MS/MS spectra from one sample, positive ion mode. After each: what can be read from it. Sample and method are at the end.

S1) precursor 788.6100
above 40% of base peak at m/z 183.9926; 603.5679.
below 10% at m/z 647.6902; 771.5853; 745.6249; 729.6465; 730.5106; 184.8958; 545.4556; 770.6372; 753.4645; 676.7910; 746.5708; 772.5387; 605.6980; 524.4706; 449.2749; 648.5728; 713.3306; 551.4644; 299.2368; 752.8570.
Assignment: Best ion formula, uncertain: C44H87NO8P+. Retention time: 5346 s.

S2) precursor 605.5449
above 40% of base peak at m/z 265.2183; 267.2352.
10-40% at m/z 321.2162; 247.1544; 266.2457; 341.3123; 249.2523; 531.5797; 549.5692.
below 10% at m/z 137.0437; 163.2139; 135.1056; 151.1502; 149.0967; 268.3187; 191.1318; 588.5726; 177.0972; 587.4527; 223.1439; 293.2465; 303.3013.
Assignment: Composition C39H73O4+; not identified further. A better scan would help confirm this. Retention time: 5388 s.

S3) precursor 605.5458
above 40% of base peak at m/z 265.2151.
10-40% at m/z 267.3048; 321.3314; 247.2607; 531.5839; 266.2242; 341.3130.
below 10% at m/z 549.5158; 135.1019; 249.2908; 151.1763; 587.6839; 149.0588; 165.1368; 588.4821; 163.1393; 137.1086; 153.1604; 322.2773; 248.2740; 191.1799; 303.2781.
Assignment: Peaks explained: 265.2151 C17H29O2+, 149.0588 C9H9O2+. Best ion formula, uncertain: C39H73O4+. Retention time: 5323 s.

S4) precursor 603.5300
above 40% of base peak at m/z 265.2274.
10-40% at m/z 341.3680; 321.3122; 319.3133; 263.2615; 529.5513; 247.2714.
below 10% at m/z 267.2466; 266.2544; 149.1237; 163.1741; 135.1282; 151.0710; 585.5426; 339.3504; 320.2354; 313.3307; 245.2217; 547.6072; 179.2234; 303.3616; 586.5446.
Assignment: Best ion formula, uncertain: C39H71O4+. Retention time: 5370 s.

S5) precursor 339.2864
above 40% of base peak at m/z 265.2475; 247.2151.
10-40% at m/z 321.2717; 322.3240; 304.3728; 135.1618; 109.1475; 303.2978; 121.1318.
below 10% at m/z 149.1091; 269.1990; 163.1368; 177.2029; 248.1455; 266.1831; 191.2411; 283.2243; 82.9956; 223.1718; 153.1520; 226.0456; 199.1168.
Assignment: Best ion formula, uncertain: C21H39O3+. Much of the strong signal is not assigned to this ion. Retention time: 5262 s.

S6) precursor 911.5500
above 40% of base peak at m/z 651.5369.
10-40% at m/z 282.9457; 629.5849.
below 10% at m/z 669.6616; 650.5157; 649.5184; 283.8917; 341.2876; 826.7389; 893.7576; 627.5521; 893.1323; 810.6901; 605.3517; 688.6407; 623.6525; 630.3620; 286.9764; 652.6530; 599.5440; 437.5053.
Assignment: A weak lead: PI 38:3, C47H85O13P, [M+Na]+. A better scan would help confirm this. Retention time: 5342 s.

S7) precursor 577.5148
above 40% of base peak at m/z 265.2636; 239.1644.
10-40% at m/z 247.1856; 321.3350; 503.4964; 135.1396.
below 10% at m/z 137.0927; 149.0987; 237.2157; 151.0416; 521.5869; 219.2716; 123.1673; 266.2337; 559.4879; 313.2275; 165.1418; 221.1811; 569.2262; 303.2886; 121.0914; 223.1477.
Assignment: Composition C37H69O4+; not identified further. A better scan would help confirm this. Retention time: 5357 s.

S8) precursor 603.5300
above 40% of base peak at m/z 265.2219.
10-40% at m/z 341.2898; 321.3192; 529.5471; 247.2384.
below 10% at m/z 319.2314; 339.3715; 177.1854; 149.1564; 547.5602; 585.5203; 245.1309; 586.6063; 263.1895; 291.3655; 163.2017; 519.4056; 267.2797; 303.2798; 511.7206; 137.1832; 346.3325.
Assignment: Composition C39H71O4+; not identified further. A better scan would help confirm this. Retention time: 5304 s.

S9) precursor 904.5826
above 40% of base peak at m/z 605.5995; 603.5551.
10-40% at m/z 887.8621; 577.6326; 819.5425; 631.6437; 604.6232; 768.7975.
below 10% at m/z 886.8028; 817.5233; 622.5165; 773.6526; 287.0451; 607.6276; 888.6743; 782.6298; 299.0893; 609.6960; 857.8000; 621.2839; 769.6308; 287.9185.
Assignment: Best ion formula, uncertain: C47H87NO13P+. Retention time: 5259 s.

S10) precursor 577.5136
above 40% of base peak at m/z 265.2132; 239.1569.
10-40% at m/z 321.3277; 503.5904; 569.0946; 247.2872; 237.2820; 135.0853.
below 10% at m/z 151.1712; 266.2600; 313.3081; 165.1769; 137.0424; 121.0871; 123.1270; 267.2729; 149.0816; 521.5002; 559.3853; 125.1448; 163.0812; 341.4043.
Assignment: Composition C37H69O4+; not identified further. A better scan would help confirm this. Retention time: 5292 s.

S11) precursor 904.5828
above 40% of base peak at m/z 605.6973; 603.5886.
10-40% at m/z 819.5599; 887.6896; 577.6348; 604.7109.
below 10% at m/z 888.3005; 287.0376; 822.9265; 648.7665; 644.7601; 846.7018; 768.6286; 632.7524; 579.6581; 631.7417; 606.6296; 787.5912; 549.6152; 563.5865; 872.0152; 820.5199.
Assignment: Best ion formula, uncertain: C47H87NO13P+. Much of the strong signal is not assigned to this ion. Retention time: 5390 s.

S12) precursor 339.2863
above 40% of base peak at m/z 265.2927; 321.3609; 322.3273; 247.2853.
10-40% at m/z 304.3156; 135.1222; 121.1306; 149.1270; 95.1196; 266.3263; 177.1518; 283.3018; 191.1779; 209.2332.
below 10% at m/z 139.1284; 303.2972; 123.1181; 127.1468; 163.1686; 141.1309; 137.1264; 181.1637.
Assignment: Composition C21H39O3+; not identified further. A better scan would help confirm this. Much of the strong signal is not assigned to this ion. Retention time: 5394 s.

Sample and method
Source: Homo sapiens
Acquired on: LTQ Orbitrap Velos
Preparation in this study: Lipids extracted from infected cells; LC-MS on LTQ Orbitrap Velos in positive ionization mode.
Strain: 2B4
Treatment: icSARS-CoV delta ORF6 mutant infection
Dose: MOI 5
Material: cells
Method: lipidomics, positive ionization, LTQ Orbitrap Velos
Time: 60 h post-infection
Title: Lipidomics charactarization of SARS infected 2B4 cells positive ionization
